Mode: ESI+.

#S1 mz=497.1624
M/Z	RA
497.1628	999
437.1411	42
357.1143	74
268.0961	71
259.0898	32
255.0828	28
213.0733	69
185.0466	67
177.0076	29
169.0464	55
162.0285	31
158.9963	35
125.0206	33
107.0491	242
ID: C21H30NaO12+; most likely C21H30O12 as [M+Na]+. No structure assigned. This scan alone may not settle the call. Retention 197 s.
Peak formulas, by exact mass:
- m/z 497.1628 C21H30NaO12+ precursor
- m/z 437.1411 C19H26NaO10+ loss of C2H4O2
- m/z 357.1143 C14H22NaO9+ loss of C7H8O3
- m/z 255.0828 C10H16NaO6+
- m/z 213.0733 C8H14NaO5+
- m/z 169.0464 C6H10NaO4+
- m/z 162.0285 C7H7NaO3+•
- m/z 125.0206 C4H6NaO3+
- m/z 107.0491 C7H7O+

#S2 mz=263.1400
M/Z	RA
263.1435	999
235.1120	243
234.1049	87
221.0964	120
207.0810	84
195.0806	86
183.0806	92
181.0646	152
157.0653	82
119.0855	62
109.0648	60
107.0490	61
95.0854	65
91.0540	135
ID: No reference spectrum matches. Formula: undetermined. Low-mass fragments fit 119.0855 C9H11+, 109.0648 C7H9O+, 107.0490 C7H7O+, 95.0854 C7H11+, 91.0540 C7H7+. Possible markers: 91.0540 (benzyl or tropylium). Retention 200 s.

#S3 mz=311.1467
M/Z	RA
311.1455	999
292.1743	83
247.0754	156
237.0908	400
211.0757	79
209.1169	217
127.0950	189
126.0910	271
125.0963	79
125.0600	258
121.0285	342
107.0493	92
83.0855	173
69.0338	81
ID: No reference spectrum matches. Formula: undetermined. Low-mass fragments fit 126.0910 C7H12NO+, 125.0963 C8H13O+, 125.0600 C7H9O2+, 107.0493 C7H7O+, 83.0855 C6H11+, 69.0338 C4H5O+. Retention 195 s.

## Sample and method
Organism or sample type: Homo sapiens
MS platform: Q Exactive
Sample: method: C18 reverse phase, positive mode, Q Exactive; time: visit 2; extract: ethanol-water (9:1); material: stool; treatment: sleep restriction/sleep loss
Project: ONR Primary - Stool
